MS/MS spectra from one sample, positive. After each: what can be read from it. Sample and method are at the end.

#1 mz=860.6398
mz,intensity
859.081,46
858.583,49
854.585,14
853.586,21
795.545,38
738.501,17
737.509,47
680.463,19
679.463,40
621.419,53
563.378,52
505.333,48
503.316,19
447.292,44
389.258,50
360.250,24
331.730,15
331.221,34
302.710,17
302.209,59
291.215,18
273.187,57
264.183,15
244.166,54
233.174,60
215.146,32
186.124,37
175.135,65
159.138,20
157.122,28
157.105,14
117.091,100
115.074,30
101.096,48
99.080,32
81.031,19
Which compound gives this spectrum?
Small ions: 159.138 C9H19O2+, 157.122 C9H17O2+, 117.091 C6H13O2+, 101.096 C6H13O+, 99.080 C6H11O+. No confident formula. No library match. RT = 9.1 min

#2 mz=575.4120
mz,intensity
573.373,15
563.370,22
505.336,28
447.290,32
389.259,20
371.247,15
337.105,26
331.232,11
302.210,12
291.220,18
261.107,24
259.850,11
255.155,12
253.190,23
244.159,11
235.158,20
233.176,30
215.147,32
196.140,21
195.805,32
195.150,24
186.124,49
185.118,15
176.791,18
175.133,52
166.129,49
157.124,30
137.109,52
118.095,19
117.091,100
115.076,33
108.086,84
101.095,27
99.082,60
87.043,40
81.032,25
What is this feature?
Small ions: 117.091 C6H13O2+, 87.043 C4H7O2+. No confident formula. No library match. RT = 9.1 min

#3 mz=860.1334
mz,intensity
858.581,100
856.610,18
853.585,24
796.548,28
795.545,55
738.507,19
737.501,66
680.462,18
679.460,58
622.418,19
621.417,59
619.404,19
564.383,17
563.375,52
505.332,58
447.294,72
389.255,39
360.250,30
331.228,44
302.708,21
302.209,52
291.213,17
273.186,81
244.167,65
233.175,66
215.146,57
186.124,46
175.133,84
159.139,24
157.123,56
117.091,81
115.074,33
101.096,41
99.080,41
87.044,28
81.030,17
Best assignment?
Small ions: 157.123 C9H17O2+, 117.091 C6H13O2+, 101.096 C6H13O+, 99.080 C6H11O+, 87.044 C4H7O2+. No confident formula. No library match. RT = 9.2 min

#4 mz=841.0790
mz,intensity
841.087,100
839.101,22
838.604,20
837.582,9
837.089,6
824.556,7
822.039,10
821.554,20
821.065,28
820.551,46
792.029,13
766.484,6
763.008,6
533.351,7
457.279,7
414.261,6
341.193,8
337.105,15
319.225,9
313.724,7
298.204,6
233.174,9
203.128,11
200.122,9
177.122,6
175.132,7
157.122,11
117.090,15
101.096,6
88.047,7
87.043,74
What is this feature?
Small ions: 157.122 C9H17O2+, 101.096 C6H13O+. No confident formula. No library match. RT = 9.2 min

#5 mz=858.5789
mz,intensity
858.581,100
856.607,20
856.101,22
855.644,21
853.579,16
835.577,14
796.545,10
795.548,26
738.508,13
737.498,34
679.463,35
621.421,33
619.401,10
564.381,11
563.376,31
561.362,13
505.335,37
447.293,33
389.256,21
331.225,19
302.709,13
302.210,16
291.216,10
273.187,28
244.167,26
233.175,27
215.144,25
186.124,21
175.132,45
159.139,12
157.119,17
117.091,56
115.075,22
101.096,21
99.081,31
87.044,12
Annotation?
Small ions: 117.091 C6H13O2+, 101.096 C6H13O+, 99.081 C6H11O+, 87.044 C4H7O2+. No confident formula. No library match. RT = 9.2 min

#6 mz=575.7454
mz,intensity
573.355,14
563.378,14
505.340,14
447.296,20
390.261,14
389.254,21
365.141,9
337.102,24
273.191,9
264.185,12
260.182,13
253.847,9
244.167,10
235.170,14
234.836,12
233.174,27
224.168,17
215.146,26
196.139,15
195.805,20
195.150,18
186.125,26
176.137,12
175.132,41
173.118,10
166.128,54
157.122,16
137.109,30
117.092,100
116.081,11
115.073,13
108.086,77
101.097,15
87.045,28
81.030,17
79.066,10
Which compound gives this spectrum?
Small ions: 157.122 C9H17O2+, 117.092 C6H13O2+, 116.081 C4H10N3O+. No confident formula. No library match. RT = 9.2 min

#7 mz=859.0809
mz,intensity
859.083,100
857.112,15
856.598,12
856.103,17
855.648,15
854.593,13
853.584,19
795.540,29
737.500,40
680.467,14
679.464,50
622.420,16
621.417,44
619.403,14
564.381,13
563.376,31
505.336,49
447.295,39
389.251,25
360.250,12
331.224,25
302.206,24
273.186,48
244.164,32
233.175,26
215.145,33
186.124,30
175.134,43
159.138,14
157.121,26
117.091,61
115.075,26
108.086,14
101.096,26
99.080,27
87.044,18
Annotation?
Small ions: 159.138 C9H19O2+, 117.091 C6H13O2+, 115.075 C6H11O2+, 101.096 C6H13O+, 99.080 C6H11O+, 87.044 C4H7O2+. No confident formula. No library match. RT = 9.2 min

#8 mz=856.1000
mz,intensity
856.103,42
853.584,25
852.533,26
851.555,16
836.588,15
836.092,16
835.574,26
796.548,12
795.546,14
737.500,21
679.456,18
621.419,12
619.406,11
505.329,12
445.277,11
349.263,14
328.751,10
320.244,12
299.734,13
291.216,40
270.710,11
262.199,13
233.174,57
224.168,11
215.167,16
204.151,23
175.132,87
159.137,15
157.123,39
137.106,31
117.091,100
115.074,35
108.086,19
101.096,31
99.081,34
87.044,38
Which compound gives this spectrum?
Mass differences fit HF to 836.092. Small ions: 117.091 C6H13O2+, 87.044 C4H7O2+. No confident formula. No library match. RT = 9.2 min

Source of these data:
Organism or sample type: Homo sapiens
MS platform: maXis
Run details: material: feces
Title: Danone fermentation study
Accession: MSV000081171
